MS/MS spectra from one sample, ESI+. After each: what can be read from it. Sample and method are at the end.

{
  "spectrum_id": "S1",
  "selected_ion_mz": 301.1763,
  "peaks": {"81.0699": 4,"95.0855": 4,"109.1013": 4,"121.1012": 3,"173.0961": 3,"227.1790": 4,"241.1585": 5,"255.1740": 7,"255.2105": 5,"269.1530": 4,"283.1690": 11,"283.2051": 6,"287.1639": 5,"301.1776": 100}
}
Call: Low-mass fragments fit 121.1012 C9H13+, 109.1013 C8H13+, 95.0855 C7H11+, 81.0699 C6H9+. No confident formula. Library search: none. Eluted at 18.7 min.

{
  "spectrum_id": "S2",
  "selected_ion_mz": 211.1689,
  "peaks": {"69.0699": [25, "C5H9+"],"81.0699": [31, "C6H9+"],"95.0855": [57, "C7H11+"],"109.1012": [57, "C8H13+"],"123.1166": [21, "C9H15+"],"137.1323": [20, "C10H17+"],"151.1481": [35, "C11H19+"],"155.0854": 52,"165.1636": [44, "C12H21+"],"169.1011": 100,"175.1481": [33, "C13H19+"],"183.1167": 43,"193.1586": [31, "C13H21O+"],"211.1685": [66, "C13H23O2+ (precursor)"]}
}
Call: Ion formula probably C13H23O2+. Estimated probability 0.76. Eluted at 18.8 min.

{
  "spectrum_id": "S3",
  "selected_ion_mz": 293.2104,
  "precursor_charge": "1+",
  "peaks": {"81.0699": [12, "C6H9+"],"95.0856": [20, "C7H11+"],"109.1012": [18, "C8H13+"],"121.1013": [10, "C9H13+"],"123.1169": [10, "C9H15+"],"139.0365": 14,"215.1792": [13, "C16H23+"],"233.1899": [12, "C16H25O+"],"247.1483": 16,"257.1899": [12, "C18H25O+"],"265.1580": 11,"275.1431": 40,"275.2000": [30, "C18H27O2+"],"293.2099": [100, "C18H29O3+ (precursor)"]}
}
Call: Ion formula probably C18H29O3+. This scan alone may not settle the call. Estimated probability 0.81. Eluted at 18.8 min.

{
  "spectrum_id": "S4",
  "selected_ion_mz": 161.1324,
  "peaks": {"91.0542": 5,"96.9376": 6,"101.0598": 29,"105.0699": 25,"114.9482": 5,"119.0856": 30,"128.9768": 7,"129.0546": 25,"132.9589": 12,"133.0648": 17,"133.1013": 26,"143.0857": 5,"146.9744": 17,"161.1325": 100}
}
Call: Composition C12H17+; not identified further. Eluted at 18.9 min.

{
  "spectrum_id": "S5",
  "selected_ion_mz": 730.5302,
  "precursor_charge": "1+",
  "peaks": {"57.0336": [12, "C3H5O+"],"59.0493": [100, "C3H7O+"],"87.0441": 4,"97.0648": [7, "C6H9O+"],"99.0805": [5, "C6H11O+"],"115.0753": [35, "C6H11O2+"],"117.0909": [29, "C6H13O2+"],"131.0703": [6, "C6H11O3+"],"175.1329": 4}
}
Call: Ion formula probably C36H76NO13+. Estimated probability 0.67. Eluted at 18.9 min.
Chance of each structure for C36H72O13 [M+NH4]+: CC(O)COC(C)COC(C)COC(C)COC(C)COC(C)COC(C)COC(C)COC(C)COC(C)COC(C)COCC1CO1 (in silico) (0.12); none of these (0.88)

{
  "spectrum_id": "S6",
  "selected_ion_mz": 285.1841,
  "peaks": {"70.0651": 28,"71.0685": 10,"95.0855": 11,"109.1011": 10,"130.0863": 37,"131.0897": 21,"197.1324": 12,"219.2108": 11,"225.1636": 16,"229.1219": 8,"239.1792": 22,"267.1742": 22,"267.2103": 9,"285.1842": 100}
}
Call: Mass differences fit H2O to 267.1742, CH2O2 to 239.1792, C4H8 to 229.1219, C2H4O2 to 225.1636. Low-mass fragments fit 109.1011 C8H13+, 95.0855 C7H11+, 70.0651 C4H8N+. No confident formula. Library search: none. Eluted at 19.2 min.

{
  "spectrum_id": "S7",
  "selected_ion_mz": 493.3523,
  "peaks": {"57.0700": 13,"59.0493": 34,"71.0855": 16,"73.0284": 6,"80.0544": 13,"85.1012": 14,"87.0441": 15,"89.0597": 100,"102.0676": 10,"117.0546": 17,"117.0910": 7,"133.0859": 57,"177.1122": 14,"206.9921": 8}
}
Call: Formula candidates: C29H49O6+, score 0.78. Assuming C29H49O6+: peaks explained: 117.0910 C6H13O2+, 117.0546 C5H9O3+, 87.0441 C4H7O2+, 85.1012 C6H13+, 73.0284 C3H5O2+, 71.0855 C5H11+, 59.0493 C3H7O+, 57.0700 C4H9+. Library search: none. Eluted at 19.7 min.

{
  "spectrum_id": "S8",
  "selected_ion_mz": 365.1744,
  "peaks": {"57.0700": [70, "C4H9+"],"59.0492": [29, "C3H7O+"],"62.9817": 32,"69.0698": [24, "C5H9+"],"71.0856": [100, "C5H11+"],"85.1011": [50, "C6H13+"],"95.0853": [33, "C7H11+"],"103.0387": [24, "C4H7O3+"],"119.0702": [29, "C5H11O3+"],"123.1167": [35, "C9H15+"],"347.1978": 41,"347.2359": 26,"350.9672": 26,"365.1725": [38, "C23H25O4+ (precursor)"]}
}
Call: Ion formula probably C23H25O4+. Estimated probability 0.59. Eluted at 20.4 min.

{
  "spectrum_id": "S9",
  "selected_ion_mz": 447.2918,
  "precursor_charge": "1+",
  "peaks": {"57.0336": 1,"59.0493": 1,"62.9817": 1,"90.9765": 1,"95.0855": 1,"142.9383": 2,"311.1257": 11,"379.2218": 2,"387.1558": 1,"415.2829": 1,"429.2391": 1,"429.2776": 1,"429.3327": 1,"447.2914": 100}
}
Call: Low-mass fragments fit 95.0855 C7H11+, 59.0493 C3H7O+, 57.0336 C3H5O+. No confident formula. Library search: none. Eluted at 20.4 min.

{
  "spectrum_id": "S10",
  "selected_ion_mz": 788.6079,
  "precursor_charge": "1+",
  "peaks": {"57.0700": [8, "C4H9+"],"59.0493": [100, "C3H7O+"],"115.1117": [13, "C7H15O+"],"117.0909": [10, "C6H13O2+"],"173.1536": [10, "C10H21O2+"]}
}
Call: Ion C40H86NO13+, likely [M+NH4]+ of C40H82O13; structure open. Estimated probability 0.88. Eluted at 20.5 min.
Chance of each structure for C40H82O13 [M+NH4]+: CCCCOCC(C)OCC(C)OCC(C)OCC(C)OCC(C)OCC(C)OCC(C)OCC(C)OCC(C)OCC(C)OCC(C)OCC(C)O (0.40); CCCCOC(C)COC(C)COC(C)COC(C)COC(C)COC(C)COC(C)COC(C)COC(C)COC(C)COC(C)COC(C)CO (0.26); none of these (0.34)

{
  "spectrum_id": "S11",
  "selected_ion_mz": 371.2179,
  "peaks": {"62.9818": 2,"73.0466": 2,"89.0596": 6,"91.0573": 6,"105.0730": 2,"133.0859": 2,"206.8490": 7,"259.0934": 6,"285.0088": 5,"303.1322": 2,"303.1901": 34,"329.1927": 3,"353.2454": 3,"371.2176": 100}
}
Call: Ion formula probably C21H32NaO4+. This scan alone may not settle the call. Eluted at 20.6 min.

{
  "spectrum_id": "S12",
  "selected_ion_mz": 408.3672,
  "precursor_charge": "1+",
  "peaks": {"57.0701": [77, "C4H9+"],"59.0493": [16, "C3H7O+"],"71.0855": [100, "C5H11+"],"85.1011": [68, "C6H13+"],"87.0441": [15, "C4H7O2+"],"89.0597": 61,"99.1169": [17, "C7H15+"],"103.0390": [14, "C4H7O3+"],"113.1326": [14, "C8H17+"],"127.1485": [10, "C9H19+"],"133.0859": 67,"163.0965": [34, "C7H15O4+"],"195.1227": [10, "C8H19O5+"],"209.1378": [11, "C9H21O5+"]}
}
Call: [M+NH4]+ of C22H46O5; a weak lead is 2-[2-[2-(2-tetradecoxyethoxy)ethoxy]ethoxy]ethanol, CCCCCCCCCCCCCCOCCOCCOCCOCCO or something close to it. Estimated probability 0.51. Eluted at 20.9 min.
Chance of each structure for C22H46O5 [M+NH4]+: 2-[2-[2-(2-tetradecoxyethoxy)ethoxy]ethoxy]ethanol, CCCCCCCCCCCCCCOCCOCCOCCOCCO (0.38); 1-[2-[2-[2-(2-methoxyethoxy)ethoxy]ethoxy]ethoxy]tridecane, CCCCCCCCCCCCCOCCOCCOCCOCCOC (0.04); none of these (0.58)

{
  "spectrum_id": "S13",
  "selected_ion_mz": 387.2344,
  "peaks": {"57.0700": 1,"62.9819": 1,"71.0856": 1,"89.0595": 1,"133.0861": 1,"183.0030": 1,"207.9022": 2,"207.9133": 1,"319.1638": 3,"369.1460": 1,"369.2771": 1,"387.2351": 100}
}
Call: Low-mass fragments fit 133.0861 C6H13O3+, 89.0595 C4H9O2+, 71.0856 C5H11+, 57.0700 C4H9+. No confident formula. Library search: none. Eluted at 20.9 min.

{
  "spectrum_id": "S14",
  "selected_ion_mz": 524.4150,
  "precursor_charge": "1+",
  "peaks": {"57.0336": [6, "C3H5O+"],"57.0700": [73, "C4H9+"],"59.0493": [84, "C3H7O+"],"69.0698": [7, "C5H9+"],"71.0855": [99, "C5H11+"],"83.0855": [6, "C6H11+"],"85.1012": [100, "C6H13+"],"89.0597": 8,"97.1012": [8, "C7H13+"],"99.1168": [16, "C7H15+"],"117.0545": [19, "C5H9O3+"],"117.0909": [29, "C6H13O2+"],"141.1636": [11, "C10H21+"],"388.1613": 9}
}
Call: Ion C27H58NO8+, likely [M+NH4]+ of C27H54O8; structure open. Estimated probability 0.83. Eluted at 21.2 min.

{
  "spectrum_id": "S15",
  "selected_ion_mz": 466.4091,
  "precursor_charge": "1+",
  "peaks": {"57.0700": [79, "C4H9+"],"59.0493": [25, "C3H7O+"],"69.0699": [7, "C5H9+"],"71.0855": [100, "C5H11+"],"83.0855": [8, "C6H11+"],"85.1012": [80, "C6H13+"],"87.0806": [7, "C5H11O+"],"89.0597": 39,"99.1166": [18, "C7H15+"],"113.1324": [10, "C8H17+"],"117.0911": [17, "C6H13O2+"],"127.1479": [7, "C9H19+"],"133.0859": 42,"183.2111": [14, "C13H27+"]}
}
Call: [M+NH4]+ of C25H52O6; a weak lead is CCCCCCCCCCCCCCCOCCOCCOCCOCCOCCO or something close to it. Likely class: Organooxygen compounds. Estimated probability 0.51. Eluted at 21.3 min.
Chance of each structure for C25H52O6 [M+NH4]+: CCCCCCCCCCCCCCCOCCOCCOCCOCCOCCO (0.13); CCCCCCCCCCCCCOCC(C)OCC(C)OCCOCCOCCO (0.05); none of these (0.82)

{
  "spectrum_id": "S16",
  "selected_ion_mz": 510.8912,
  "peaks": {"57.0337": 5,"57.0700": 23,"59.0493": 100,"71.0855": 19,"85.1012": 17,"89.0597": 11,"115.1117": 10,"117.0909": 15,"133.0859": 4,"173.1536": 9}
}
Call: Low-mass fragments fit 117.0909 C6H13O2+, 115.1117 C7H15O+, 89.0597 C4H9O2+, 85.1012 C6H13+, 71.0855 C5H11+, 59.0493 C3H7O+, 57.0700 C4H9+. No confident formula. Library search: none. Eluted at 21.3 min.

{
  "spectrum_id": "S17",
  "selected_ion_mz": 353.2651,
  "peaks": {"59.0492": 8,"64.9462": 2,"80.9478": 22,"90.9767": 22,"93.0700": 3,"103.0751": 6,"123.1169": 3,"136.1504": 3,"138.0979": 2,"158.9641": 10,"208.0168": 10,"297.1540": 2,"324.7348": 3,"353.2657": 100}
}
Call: Low-mass fragments fit 123.1169 C9H15+, 93.0700 C7H9+, 59.0492 C3H7O+. No confident formula. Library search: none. Eluted at 21.6 min.

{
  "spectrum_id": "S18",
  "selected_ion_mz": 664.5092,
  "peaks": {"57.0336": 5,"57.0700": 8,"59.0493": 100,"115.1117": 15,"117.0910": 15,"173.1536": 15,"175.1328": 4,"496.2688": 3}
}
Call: Low-mass fragments fit 117.0910 C6H13O2+, 115.1117 C7H15O+, 59.0493 C3H7O+, 57.0700 C4H9+, 57.0336 C3H5O+. No confident formula. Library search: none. Eluted at 22.2 min.

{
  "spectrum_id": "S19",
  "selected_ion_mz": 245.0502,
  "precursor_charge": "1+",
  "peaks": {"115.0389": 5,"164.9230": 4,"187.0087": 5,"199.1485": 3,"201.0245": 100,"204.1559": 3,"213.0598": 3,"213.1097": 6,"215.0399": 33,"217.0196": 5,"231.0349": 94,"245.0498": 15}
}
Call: Mass differences fit CH2O to 215.0399. Formula candidates: C10H14ClN2OS+, score 0.18. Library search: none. Eluted at 22.7 min.

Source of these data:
Acquired on: Q Exactive HF
Sample: extract: solid-phase extraction (HLB disk), acetonitrile/water 10:90; method: LC-HRMS Q Exactive HF, positive mode; material: river surface water; setting: river, Luxembourg monitoring
Dataset: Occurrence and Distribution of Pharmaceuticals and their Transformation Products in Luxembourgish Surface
